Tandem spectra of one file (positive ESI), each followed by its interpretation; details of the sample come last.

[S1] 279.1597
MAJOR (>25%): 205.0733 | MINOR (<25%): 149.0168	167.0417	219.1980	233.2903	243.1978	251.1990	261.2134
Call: The ion is C16H23O4+. A better scan would help confirm this. Much of the strong signal is not assigned to this ion. Retention time: 1337 s.

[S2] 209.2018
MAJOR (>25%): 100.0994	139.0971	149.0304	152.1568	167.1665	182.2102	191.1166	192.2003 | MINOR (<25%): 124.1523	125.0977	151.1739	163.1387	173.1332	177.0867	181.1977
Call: The ion is C13H25N2+. A better scan would help confirm this. Retention time: 1280 s.

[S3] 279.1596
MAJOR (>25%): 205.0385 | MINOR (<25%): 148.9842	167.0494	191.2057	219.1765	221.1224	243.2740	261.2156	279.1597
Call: The ion is C16H23O4+. A better scan would help confirm this. Much of the strong signal is not assigned to this ion. Retention time: 1273 s.

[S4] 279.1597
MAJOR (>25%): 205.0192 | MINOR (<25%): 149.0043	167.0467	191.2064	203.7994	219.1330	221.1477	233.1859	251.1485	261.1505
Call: Losses from the precursor: H2O to 261.1505. Best ion formula, uncertain: C16H23O4+. Much of the strong signal is not assigned to this ion. Retention time: 1296 s.

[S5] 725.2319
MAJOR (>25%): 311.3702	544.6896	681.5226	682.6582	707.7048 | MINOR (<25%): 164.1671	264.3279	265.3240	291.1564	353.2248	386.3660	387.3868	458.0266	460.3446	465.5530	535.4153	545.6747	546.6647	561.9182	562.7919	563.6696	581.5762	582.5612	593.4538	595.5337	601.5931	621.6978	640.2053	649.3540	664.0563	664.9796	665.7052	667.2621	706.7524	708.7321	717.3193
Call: Best ion formula, uncertain: C33H41O18+. A better scan would help confirm this. Much of the strong signal is not assigned to this ion. Retention time: 1293 s.

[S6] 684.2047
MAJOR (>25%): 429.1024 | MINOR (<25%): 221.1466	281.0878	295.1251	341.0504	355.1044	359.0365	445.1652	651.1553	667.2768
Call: Reads as siloxane background ion. A better scan would help confirm this. Estimated probability 0.93. Retention time: 1290 s.

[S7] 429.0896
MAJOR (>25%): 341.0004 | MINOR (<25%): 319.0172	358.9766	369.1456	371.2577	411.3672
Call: Reads as siloxane background ion. A better scan would help confirm this. Estimated probability 0.93. Retention time: 1296 s.

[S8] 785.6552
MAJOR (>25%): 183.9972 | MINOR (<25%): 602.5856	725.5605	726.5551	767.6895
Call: Best ion formula, uncertain: C45H90N2O6P+. Much of the strong signal is not assigned to this ion. Retention time: 1309 s.

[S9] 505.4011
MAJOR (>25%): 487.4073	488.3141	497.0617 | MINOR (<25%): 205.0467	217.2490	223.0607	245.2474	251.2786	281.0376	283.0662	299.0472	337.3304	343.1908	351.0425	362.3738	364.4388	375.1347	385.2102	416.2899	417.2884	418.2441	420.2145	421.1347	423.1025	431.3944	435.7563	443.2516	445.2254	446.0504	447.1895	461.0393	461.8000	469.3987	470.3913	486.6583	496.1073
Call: Best ion formula, uncertain: C30H53N2O4+. A better scan would help confirm this. Retention time: 1284 s.

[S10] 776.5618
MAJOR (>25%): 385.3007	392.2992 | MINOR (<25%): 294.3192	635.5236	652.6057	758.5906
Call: Best ion formula, uncertain: C45H79NO7P+. A better scan would help confirm this. Retention time: 1277 s.

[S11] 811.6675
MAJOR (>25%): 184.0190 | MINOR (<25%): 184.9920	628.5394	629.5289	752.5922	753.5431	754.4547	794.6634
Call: C47H92N2O6P+; most likely C47H91N2O6P as [M+H]+. No structure assigned. A better scan would help confirm this. Estimated probability 0.73. Retention time: 1317 s.

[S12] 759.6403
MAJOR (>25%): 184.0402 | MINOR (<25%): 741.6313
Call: Losses from the precursor: H2O to 741.6313. The ion is C43H88N2O6P+. Retention time: 1319 s.

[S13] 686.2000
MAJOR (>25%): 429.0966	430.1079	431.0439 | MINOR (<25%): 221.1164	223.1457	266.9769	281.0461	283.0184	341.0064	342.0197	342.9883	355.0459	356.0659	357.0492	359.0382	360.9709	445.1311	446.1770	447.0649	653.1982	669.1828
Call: Reads as siloxane background ion. A better scan would help confirm this. Estimated probability 0.93. Retention time: 1290 s.

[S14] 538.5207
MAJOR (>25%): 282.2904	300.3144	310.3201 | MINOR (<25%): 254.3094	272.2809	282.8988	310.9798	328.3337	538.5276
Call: The ion is C34H68NO3+. A better scan would help confirm this. Retention time: 1325 s.

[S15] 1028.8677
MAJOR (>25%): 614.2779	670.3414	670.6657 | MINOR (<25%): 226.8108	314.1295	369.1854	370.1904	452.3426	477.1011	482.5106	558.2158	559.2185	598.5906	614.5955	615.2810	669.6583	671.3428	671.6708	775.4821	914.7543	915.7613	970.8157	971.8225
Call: Best ion formula, uncertain: C67H114NO6+. A better scan would help confirm this. Retention time: 1329 s.

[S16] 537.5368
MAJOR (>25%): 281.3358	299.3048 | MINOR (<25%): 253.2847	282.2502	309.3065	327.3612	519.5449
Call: The ion is C34H69N2O2+. A better scan would help confirm this. Much of the strong signal is not assigned to this ion. Retention time: 1273 s.

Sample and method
Instrument: LTQ Velos ETD
Preparation in this study: Modified Folch (MPLEx) extraction of 200 µL CSF; lipids reconstituted in methanol, CSH C18 UPLC, Velos-ETD Orbitrap, positive mode, HCD and CID fragmentation.
Sample metadata: method: lipidomics LC-MS/MS positive mode; run type: pooled QC
Data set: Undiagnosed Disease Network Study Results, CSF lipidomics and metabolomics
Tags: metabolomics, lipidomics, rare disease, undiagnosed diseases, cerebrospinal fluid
